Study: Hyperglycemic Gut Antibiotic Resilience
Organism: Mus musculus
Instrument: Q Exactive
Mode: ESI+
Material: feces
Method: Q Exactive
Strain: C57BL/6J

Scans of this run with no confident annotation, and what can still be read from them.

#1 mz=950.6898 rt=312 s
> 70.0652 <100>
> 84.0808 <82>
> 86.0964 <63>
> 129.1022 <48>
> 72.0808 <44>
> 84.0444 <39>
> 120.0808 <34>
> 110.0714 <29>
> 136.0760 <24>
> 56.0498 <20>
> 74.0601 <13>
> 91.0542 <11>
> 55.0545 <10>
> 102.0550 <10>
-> Fragments with one fitting formula: 110.0714 C5H8N3+, 102.0550 C4H8NO2+, 91.0542 C7H7+, 86.0964 C5H12N+, 84.0808 C5H10N+, 84.0444 C4H6NO+, 74.0601 C3H8NO+, 72.0808 C4H10N+, 70.0652 C4H8N+, 56.0498 C3H6N+, 55.0545 C4H7+. Commonly read as 110.0714 (histidine immonium), 86.0964 (leucine or isoleucine immonium), 84.0808 (lysine or pipecolate immonium), though other structures fit.

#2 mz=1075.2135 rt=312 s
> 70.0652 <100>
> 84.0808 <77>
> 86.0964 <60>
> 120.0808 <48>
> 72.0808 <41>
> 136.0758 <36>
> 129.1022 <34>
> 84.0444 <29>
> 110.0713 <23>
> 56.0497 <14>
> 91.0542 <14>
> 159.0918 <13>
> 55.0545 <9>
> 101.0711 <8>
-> Fragments with one fitting formula: 159.0918 C10H11N2+, 110.0713 C5H8N3+, 101.0711 C4H9N2O+, 91.0542 C7H7+, 86.0964 C5H12N+, 84.0808 C5H10N+, 84.0444 C4H6NO+, 72.0808 C4H10N+, 70.0652 C4H8N+, 56.0497 C3H6N+, 55.0545 C4H7+. Commonly read as 110.0713 (histidine immonium), 86.0964 (leucine or isoleucine immonium), 84.0808 (lysine or pipecolate immonium), though other structures fit.

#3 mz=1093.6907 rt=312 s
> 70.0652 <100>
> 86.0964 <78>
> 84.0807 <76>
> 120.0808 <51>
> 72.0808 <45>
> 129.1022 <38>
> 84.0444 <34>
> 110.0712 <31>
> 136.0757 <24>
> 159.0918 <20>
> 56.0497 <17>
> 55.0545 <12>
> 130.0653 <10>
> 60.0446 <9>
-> Fragments with one fitting formula: 159.0918 C10H11N2+, 130.0653 C9H8N+, 110.0712 C5H8N3+, 86.0964 C5H12N+, 84.0807 C5H10N+, 84.0444 C4H6NO+, 72.0808 C4H10N+, 70.0652 C4H8N+, 60.0446 C2H6NO+, 56.0497 C3H6N+, 55.0545 C4H7+. Commonly read as 159.0918 (tryptophan immonium), 110.0712 (histidine immonium), 86.0964 (leucine or isoleucine immonium), though other structures fit.

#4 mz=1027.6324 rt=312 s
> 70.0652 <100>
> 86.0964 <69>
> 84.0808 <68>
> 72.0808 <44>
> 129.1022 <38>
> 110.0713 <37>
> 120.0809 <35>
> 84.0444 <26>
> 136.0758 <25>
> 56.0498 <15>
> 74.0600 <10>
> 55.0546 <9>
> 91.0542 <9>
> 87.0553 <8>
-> Fragments with one fitting formula: 110.0713 C5H8N3+, 91.0542 C7H7+, 87.0553 C3H7N2O+, 86.0964 C5H12N+, 84.0808 C5H10N+, 84.0444 C4H6NO+, 74.0600 C3H8NO+, 72.0808 C4H10N+, 70.0652 C4H8N+, 56.0498 C3H6N+, 55.0546 C4H7+. Commonly read as 110.0713 (histidine immonium), 86.0964 (leucine or isoleucine immonium), 84.0808 (lysine or pipecolate immonium), though other structures fit.

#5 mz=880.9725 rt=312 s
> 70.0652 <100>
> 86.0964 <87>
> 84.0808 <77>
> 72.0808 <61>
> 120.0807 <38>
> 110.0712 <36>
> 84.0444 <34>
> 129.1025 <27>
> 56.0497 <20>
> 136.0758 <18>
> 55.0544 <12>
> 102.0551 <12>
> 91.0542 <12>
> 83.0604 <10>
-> Fragments with one fitting formula: 110.0712 C5H8N3+, 102.0551 C4H8NO2+, 91.0542 C7H7+, 86.0964 C5H12N+, 84.0808 C5H10N+, 84.0444 C4H6NO+, 83.0604 C4H7N2+, 72.0808 C4H10N+, 70.0652 C4H8N+, 56.0497 C3H6N+, 55.0544 C4H7+. Commonly read as 110.0712 (histidine immonium), 86.0964 (leucine or isoleucine immonium), 84.0808 (lysine or pipecolate immonium), though other structures fit.

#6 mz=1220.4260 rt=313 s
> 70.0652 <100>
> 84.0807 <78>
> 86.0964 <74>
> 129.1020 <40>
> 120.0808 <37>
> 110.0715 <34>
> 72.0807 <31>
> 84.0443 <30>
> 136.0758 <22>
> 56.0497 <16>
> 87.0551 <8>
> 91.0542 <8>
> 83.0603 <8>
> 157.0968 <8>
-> Fragments with one fitting formula: 110.0715 C5H8N3+, 91.0542 C7H7+, 87.0551 C3H7N2O+, 86.0964 C5H12N+, 84.0807 C5H10N+, 84.0443 C4H6NO+, 83.0603 C4H7N2+, 72.0807 C4H10N+, 70.0652 C4H8N+, 56.0497 C3H6N+. Commonly read as 110.0715 (histidine immonium), 86.0964 (leucine or isoleucine immonium), 84.0807 (lysine or pipecolate immonium), though other structures fit.

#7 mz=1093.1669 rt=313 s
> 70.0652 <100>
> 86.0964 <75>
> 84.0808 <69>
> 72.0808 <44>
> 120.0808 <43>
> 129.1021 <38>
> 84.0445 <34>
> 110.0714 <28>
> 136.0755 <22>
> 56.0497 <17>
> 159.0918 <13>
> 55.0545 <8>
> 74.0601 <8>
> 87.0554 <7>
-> Fragments with one fitting formula: 159.0918 C10H11N2+, 110.0714 C5H8N3+, 87.0554 C3H7N2O+, 86.0964 C5H12N+, 84.0808 C5H10N+, 84.0445 C4H6NO+, 74.0601 C3H8NO+, 72.0808 C4H10N+, 70.0652 C4H8N+, 56.0497 C3H6N+, 55.0545 C4H7+. Commonly read as 110.0714 (histidine immonium), 86.0964 (leucine or isoleucine immonium), 84.0808 (lysine or pipecolate immonium), though other structures fit.

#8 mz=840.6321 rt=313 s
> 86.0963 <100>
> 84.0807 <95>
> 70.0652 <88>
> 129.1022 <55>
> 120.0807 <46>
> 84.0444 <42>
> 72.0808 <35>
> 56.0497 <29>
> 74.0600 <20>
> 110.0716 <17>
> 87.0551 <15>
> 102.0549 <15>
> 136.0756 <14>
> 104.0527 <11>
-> Fragments with one fitting formula: 102.0549 C4H8NO2+, 87.0551 C3H7N2O+, 86.0963 C5H12N+, 84.0807 C5H10N+, 84.0444 C4H6NO+, 74.0600 C3H8NO+, 72.0808 C4H10N+, 70.0652 C4H8N+, 56.0497 C3H6N+. Commonly read as 86.0963 (leucine or isoleucine immonium), 84.0807 (lysine or pipecolate immonium), 84.0444 (glutamate or glutamine fragment), though other structures fit.

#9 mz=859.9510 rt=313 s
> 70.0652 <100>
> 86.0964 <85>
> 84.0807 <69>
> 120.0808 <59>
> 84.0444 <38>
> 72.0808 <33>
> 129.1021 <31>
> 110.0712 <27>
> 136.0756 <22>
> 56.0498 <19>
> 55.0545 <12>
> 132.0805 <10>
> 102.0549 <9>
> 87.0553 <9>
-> Fragments with one fitting formula: 132.0805 C9H10N+, 110.0712 C5H8N3+, 102.0549 C4H8NO2+, 87.0553 C3H7N2O+, 86.0964 C5H12N+, 84.0807 C5H10N+, 84.0444 C4H6NO+, 72.0808 C4H10N+, 70.0652 C4H8N+, 56.0498 C3H6N+, 55.0545 C4H7+. Commonly read as 110.0712 (histidine immonium), 86.0964 (leucine or isoleucine immonium), 84.0807 (lysine or pipecolate immonium), though other structures fit.

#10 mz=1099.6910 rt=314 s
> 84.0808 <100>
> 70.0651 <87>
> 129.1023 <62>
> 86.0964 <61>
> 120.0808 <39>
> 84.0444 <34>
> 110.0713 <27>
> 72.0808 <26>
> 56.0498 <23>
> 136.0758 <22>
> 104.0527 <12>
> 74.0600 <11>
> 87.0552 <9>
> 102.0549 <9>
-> Fragments with one fitting formula: 110.0713 C5H8N3+, 102.0549 C4H8NO2+, 87.0552 C3H7N2O+, 86.0964 C5H12N+, 84.0808 C5H10N+, 84.0444 C4H6NO+, 74.0600 C3H8NO+, 72.0808 C4H10N+, 70.0651 C4H8N+, 56.0498 C3H6N+. Commonly read as 110.0713 (histidine immonium), 86.0964 (leucine or isoleucine immonium), 84.0808 (lysine or pipecolate immonium), though other structures fit.

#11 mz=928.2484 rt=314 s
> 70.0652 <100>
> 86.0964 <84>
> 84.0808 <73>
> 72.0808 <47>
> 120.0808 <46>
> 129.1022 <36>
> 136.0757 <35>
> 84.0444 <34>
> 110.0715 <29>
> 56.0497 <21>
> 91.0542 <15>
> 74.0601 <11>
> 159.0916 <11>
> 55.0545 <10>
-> Fragments with one fitting formula: 159.0916 C10H11N2+, 110.0715 C5H8N3+, 91.0542 C7H7+, 86.0964 C5H12N+, 84.0808 C5H10N+, 84.0444 C4H6NO+, 74.0601 C3H8NO+, 72.0808 C4H10N+, 70.0652 C4H8N+, 56.0497 C3H6N+, 55.0545 C4H7+. Commonly read as 110.0715 (histidine immonium), 86.0964 (leucine or isoleucine immonium), 84.0808 (lysine or pipecolate immonium), though other structures fit.

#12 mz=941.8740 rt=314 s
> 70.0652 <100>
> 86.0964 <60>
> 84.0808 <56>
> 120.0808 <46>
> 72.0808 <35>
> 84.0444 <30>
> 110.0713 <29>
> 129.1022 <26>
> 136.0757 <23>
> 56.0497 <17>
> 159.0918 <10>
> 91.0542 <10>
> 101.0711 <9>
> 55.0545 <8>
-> Fragments with one fitting formula: 159.0918 C10H11N2+, 110.0713 C5H8N3+, 101.0711 C4H9N2O+, 91.0542 C7H7+, 86.0964 C5H12N+, 84.0808 C5H10N+, 84.0444 C4H6NO+, 72.0808 C4H10N+, 70.0652 C4H8N+, 56.0497 C3H6N+, 55.0545 C4H7+. Commonly read as 110.0713 (histidine immonium), 86.0964 (leucine or isoleucine immonium), 84.0808 (lysine or pipecolate immonium), though other structures fit.

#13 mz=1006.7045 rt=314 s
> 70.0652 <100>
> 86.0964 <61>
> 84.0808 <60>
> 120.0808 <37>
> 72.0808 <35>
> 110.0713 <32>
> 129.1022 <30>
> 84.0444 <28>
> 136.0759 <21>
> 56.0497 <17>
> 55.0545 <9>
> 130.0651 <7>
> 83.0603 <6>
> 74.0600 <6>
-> Fragments with one fitting formula: 130.0651 C9H8N+, 110.0713 C5H8N3+, 86.0964 C5H12N+, 84.0808 C5H10N+, 84.0444 C4H6NO+, 83.0603 C4H7N2+, 74.0600 C3H8NO+, 72.0808 C4H10N+, 70.0652 C4H8N+, 56.0497 C3H6N+, 55.0545 C4H7+. Commonly read as 110.0713 (histidine immonium), 86.0964 (leucine or isoleucine immonium), 84.0808 (lysine or pipecolate immonium), though other structures fit.

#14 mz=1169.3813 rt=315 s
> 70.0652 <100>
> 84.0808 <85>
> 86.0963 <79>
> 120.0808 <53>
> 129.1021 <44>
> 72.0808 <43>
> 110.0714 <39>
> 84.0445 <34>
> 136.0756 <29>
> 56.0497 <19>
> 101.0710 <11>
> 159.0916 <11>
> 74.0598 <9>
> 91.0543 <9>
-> Fragments with one fitting formula: 159.0916 C10H11N2+, 110.0714 C5H8N3+, 101.0710 C4H9N2O+, 91.0543 C7H7+, 86.0963 C5H12N+, 84.0808 C5H10N+, 84.0445 C4H6NO+, 74.0598 C3H8NO+, 72.0808 C4H10N+, 70.0652 C4H8N+, 56.0497 C3H6N+. Commonly read as 110.0714 (histidine immonium), 86.0963 (leucine or isoleucine immonium), 84.0808 (lysine or pipecolate immonium), though other structures fit.

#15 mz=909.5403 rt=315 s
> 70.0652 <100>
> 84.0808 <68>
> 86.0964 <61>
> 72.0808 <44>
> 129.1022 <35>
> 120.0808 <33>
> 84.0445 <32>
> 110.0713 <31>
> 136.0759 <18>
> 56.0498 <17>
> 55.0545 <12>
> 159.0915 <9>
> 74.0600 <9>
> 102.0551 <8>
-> Fragments with one fitting formula: 159.0915 C10H11N2+, 110.0713 C5H8N3+, 102.0551 C4H8NO2+, 86.0964 C5H12N+, 84.0808 C5H10N+, 84.0445 C4H6NO+, 74.0600 C3H8NO+, 72.0808 C4H10N+, 70.0652 C4H8N+, 56.0498 C3H6N+, 55.0545 C4H7+. Commonly read as 110.0713 (histidine immonium), 86.0964 (leucine or isoleucine immonium), 84.0808 (lysine or pipecolate immonium), though other structures fit.

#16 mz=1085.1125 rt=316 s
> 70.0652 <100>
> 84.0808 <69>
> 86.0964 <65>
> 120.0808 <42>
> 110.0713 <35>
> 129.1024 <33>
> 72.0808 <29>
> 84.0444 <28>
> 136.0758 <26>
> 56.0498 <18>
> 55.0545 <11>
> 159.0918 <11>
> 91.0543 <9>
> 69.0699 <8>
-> Fragments with one fitting formula: 159.0918 C10H11N2+, 110.0713 C5H8N3+, 91.0543 C7H7+, 86.0964 C5H12N+, 84.0808 C5H10N+, 84.0444 C4H6NO+, 72.0808 C4H10N+, 70.0652 C4H8N+, 69.0699 C5H9+, 56.0498 C3H6N+, 55.0545 C4H7+. Commonly read as 110.0713 (histidine immonium), 86.0964 (leucine or isoleucine immonium), 84.0808 (lysine or pipecolate immonium), though other structures fit.

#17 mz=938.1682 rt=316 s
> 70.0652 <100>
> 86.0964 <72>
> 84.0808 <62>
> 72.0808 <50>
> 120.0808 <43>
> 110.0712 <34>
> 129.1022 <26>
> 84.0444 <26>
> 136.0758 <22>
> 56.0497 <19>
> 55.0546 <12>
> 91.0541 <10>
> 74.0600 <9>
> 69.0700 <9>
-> Fragments with one fitting formula: 110.0712 C5H8N3+, 91.0541 C7H7+, 86.0964 C5H12N+, 84.0808 C5H10N+, 84.0444 C4H6NO+, 74.0600 C3H8NO+, 72.0808 C4H10N+, 70.0652 C4H8N+, 69.0700 C5H9+, 56.0497 C3H6N+, 55.0546 C4H7+. Commonly read as 110.0712 (histidine immonium), 86.0964 (leucine or isoleucine immonium), 84.0808 (lysine or pipecolate immonium), though other structures fit.

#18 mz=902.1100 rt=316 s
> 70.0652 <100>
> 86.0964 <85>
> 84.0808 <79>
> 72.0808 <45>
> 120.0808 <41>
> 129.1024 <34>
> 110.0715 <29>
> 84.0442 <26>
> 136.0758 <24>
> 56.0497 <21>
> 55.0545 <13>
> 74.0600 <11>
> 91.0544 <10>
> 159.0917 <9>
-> Fragments with one fitting formula: 159.0917 C10H11N2+, 110.0715 C5H8N3+, 91.0544 C7H7+, 86.0964 C5H12N+, 84.0808 C5H10N+, 84.0442 C4H6NO+, 74.0600 C3H8NO+, 72.0808 C4H10N+, 70.0652 C4H8N+, 56.0497 C3H6N+, 55.0545 C4H7+. Commonly read as 110.0715 (histidine immonium), 86.0964 (leucine or isoleucine immonium), 84.0808 (lysine or pipecolate immonium), though other structures fit.

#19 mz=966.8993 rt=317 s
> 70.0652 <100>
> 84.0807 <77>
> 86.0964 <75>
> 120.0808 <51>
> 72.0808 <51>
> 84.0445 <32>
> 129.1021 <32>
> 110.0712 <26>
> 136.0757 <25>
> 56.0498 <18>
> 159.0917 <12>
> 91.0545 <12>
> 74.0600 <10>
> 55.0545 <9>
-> Fragments with one fitting formula: 159.0917 C10H11N2+, 110.0712 C5H8N3+, 91.0545 C7H7+, 86.0964 C5H12N+, 84.0807 C5H10N+, 84.0445 C4H6NO+, 74.0600 C3H8NO+, 72.0808 C4H10N+, 70.0652 C4H8N+, 56.0498 C3H6N+, 55.0545 C4H7+. Commonly read as 110.0712 (histidine immonium), 86.0964 (leucine or isoleucine immonium), 84.0807 (lysine or pipecolate immonium), though other structures fit.

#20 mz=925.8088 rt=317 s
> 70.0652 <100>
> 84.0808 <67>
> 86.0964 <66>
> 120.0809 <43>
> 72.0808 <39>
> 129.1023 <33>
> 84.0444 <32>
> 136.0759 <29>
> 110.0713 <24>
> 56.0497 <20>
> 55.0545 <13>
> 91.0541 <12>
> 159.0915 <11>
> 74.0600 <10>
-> Fragments with one fitting formula: 159.0915 C10H11N2+, 110.0713 C5H8N3+, 91.0541 C7H7+, 86.0964 C5H12N+, 84.0808 C5H10N+, 84.0444 C4H6NO+, 74.0600 C3H8NO+, 72.0808 C4H10N+, 70.0652 C4H8N+, 56.0497 C3H6N+, 55.0545 C4H7+. Commonly read as 110.0713 (histidine immonium), 86.0964 (leucine or isoleucine immonium), 84.0808 (lysine or pipecolate immonium), though other structures fit.

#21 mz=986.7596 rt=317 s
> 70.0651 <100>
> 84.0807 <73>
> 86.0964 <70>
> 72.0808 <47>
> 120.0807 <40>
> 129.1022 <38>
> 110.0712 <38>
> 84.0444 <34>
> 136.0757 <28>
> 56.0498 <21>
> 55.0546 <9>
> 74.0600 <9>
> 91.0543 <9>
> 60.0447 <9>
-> Fragments with one fitting formula: 110.0712 C5H8N3+, 91.0543 C7H7+, 86.0964 C5H12N+, 84.0807 C5H10N+, 84.0444 C4H6NO+, 74.0600 C3H8NO+, 72.0808 C4H10N+, 70.0651 C4H8N+, 60.0447 C2H6NO+, 56.0498 C3H6N+, 55.0546 C4H7+. Commonly read as 110.0712 (histidine immonium), 86.0964 (leucine or isoleucine immonium), 84.0807 (lysine or pipecolate immonium), though other structures fit.

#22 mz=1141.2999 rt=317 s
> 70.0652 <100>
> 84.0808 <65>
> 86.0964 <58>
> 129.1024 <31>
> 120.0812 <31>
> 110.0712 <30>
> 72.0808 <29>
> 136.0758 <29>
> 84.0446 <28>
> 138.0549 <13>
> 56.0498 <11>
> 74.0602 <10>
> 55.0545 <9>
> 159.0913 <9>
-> Fragments with one fitting formula: 159.0913 C10H11N2+, 138.0549 C7H8NO2+, 110.0712 C5H8N3+, 86.0964 C5H12N+, 84.0808 C5H10N+, 84.0446 C4H6NO+, 74.0602 C3H8NO+, 72.0808 C4H10N+, 70.0652 C4H8N+, 56.0498 C3H6N+, 55.0545 C4H7+. Commonly read as 110.0712 (histidine immonium), 86.0964 (leucine or isoleucine immonium), 84.0808 (lysine or pipecolate immonium), though other structures fit.

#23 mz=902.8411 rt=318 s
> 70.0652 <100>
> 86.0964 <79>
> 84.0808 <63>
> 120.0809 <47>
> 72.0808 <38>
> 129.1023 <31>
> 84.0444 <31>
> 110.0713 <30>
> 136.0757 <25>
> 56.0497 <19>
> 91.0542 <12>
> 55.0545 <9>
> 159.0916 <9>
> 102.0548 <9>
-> Fragments with one fitting formula: 159.0916 C10H11N2+, 110.0713 C5H8N3+, 102.0548 C4H8NO2+, 91.0542 C7H7+, 86.0964 C5H12N+, 84.0808 C5H10N+, 84.0444 C4H6NO+, 72.0808 C4H10N+, 70.0652 C4H8N+, 56.0497 C3H6N+, 55.0545 C4H7+. Commonly read as 110.0713 (histidine immonium), 86.0964 (leucine or isoleucine immonium), 84.0808 (lysine or pipecolate immonium), though other structures fit.

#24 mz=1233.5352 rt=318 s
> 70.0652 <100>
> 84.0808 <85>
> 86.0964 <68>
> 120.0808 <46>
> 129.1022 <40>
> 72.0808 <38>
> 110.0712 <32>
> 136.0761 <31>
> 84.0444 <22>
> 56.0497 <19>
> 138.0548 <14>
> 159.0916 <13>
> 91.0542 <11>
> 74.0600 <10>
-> Fragments with one fitting formula: 159.0916 C10H11N2+, 138.0548 C7H8NO2+, 110.0712 C5H8N3+, 91.0542 C7H7+, 86.0964 C5H12N+, 84.0808 C5H10N+, 84.0444 C4H6NO+, 74.0600 C3H8NO+, 72.0808 C4H10N+, 70.0652 C4H8N+, 56.0497 C3H6N+. Commonly read as 110.0712 (histidine immonium), 86.0964 (leucine or isoleucine immonium), 84.0808 (lysine or pipecolate immonium), though other structures fit.

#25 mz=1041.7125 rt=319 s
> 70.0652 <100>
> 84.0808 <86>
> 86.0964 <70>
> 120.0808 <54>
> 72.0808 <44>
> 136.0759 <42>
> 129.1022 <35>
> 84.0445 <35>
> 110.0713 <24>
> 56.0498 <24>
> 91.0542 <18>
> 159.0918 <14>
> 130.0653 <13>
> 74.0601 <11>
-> Fragments with one fitting formula: 159.0918 C10H11N2+, 130.0653 C9H8N+, 110.0713 C5H8N3+, 91.0542 C7H7+, 86.0964 C5H12N+, 84.0808 C5H10N+, 84.0445 C4H6NO+, 74.0601 C3H8NO+, 72.0808 C4H10N+, 70.0652 C4H8N+, 56.0498 C3H6N+. Commonly read as 110.0713 (histidine immonium), 91.0542 (benzyl or tropylium), 86.0964 (leucine or isoleucine immonium), though other structures fit.

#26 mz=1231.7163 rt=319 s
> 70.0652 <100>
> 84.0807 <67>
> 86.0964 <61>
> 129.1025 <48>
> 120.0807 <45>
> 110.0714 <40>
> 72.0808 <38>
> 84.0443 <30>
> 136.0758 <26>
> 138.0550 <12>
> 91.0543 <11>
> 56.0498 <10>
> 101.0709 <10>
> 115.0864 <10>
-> Fragments with one fitting formula: 138.0550 C7H8NO2+, 115.0864 C5H11N2O+, 110.0714 C5H8N3+, 101.0709 C4H9N2O+, 91.0543 C7H7+, 86.0964 C5H12N+, 84.0807 C5H10N+, 84.0443 C4H6NO+, 72.0808 C4H10N+, 70.0652 C4H8N+, 56.0498 C3H6N+. Commonly read as 110.0714 (histidine immonium), 86.0964 (leucine or isoleucine immonium), 84.0807 (lysine or pipecolate immonium), though other structures fit.

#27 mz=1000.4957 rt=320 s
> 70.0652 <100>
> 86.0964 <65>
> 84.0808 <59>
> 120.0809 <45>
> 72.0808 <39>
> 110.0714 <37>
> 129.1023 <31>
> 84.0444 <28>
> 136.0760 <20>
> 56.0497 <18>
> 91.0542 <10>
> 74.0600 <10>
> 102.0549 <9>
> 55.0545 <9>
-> Fragments with one fitting formula: 110.0714 C5H8N3+, 102.0549 C4H8NO2+, 91.0542 C7H7+, 86.0964 C5H12N+, 84.0808 C5H10N+, 84.0444 C4H6NO+, 74.0600 C3H8NO+, 72.0808 C4H10N+, 70.0652 C4H8N+, 56.0497 C3H6N+, 55.0545 C4H7+. Commonly read as 110.0714 (histidine immonium), 86.0964 (leucine or isoleucine immonium), 84.0808 (lysine or pipecolate immonium), though other structures fit.

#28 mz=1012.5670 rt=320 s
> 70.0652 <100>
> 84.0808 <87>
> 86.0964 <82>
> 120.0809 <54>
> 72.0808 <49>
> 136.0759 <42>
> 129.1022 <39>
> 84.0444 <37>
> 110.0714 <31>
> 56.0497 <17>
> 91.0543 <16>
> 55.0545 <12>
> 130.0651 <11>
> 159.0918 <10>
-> Fragments with one fitting formula: 159.0918 C10H11N2+, 130.0651 C9H8N+, 110.0714 C5H8N3+, 91.0543 C7H7+, 86.0964 C5H12N+, 84.0808 C5H10N+, 84.0444 C4H6NO+, 72.0808 C4H10N+, 70.0652 C4H8N+, 56.0497 C3H6N+, 55.0545 C4H7+. Commonly read as 110.0714 (histidine immonium), 91.0543 (benzyl or tropylium), 86.0964 (leucine or isoleucine immonium), though other structures fit.

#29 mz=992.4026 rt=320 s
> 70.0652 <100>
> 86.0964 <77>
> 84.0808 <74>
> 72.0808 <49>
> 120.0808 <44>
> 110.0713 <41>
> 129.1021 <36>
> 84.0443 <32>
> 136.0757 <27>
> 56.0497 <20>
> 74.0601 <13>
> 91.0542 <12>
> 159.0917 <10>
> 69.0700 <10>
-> Fragments with one fitting formula: 159.0917 C10H11N2+, 110.0713 C5H8N3+, 91.0542 C7H7+, 86.0964 C5H12N+, 84.0808 C5H10N+, 84.0443 C4H6NO+, 74.0601 C3H8NO+, 72.0808 C4H10N+, 70.0652 C4H8N+, 69.0700 C5H9+, 56.0497 C3H6N+. Commonly read as 110.0713 (histidine immonium), 86.0964 (leucine or isoleucine immonium), 84.0808 (lysine or pipecolate immonium), though other structures fit.
